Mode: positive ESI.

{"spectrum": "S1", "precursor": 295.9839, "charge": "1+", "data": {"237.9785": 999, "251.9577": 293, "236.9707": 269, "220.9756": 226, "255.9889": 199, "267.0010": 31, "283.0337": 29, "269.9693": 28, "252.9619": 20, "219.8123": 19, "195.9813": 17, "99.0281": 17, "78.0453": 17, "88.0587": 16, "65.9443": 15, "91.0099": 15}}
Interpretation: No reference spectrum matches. Candidate ion formulas, none certain: C9H7NNaO7S+ (score 0.20, explains 72%); C8H8Cl2N3O5+ (score 0.14, explains 72%). Eluted at 3.5 min.

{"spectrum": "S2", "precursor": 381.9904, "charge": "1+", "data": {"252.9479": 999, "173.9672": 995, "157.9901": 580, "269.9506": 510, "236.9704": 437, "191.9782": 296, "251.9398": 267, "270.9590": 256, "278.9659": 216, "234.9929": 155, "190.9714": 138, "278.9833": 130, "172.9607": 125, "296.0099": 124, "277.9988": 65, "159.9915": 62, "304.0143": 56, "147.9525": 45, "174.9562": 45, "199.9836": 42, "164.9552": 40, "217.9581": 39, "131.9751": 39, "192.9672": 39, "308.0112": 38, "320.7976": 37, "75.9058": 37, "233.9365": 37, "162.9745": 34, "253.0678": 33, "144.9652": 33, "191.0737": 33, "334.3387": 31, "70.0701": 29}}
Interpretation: Reads as inorganic or metal-containing ion. (p = 0.65). Eluted at 3.5 min.

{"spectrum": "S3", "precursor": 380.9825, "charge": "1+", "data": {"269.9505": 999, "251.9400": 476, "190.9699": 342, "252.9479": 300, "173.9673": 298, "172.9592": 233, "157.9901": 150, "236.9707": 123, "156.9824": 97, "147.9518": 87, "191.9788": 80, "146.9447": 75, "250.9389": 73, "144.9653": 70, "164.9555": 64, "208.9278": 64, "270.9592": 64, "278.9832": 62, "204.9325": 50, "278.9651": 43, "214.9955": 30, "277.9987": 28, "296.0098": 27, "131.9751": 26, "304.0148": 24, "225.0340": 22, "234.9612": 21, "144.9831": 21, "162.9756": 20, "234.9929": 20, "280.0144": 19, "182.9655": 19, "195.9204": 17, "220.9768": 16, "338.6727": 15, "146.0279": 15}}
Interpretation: Reads as inorganic or metal-containing ion. (p = 0.65). Eluted at 3.5 min.

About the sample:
Instrument: Thermo Fusion
Run details: run type: standard; material: metabolite standards
Title: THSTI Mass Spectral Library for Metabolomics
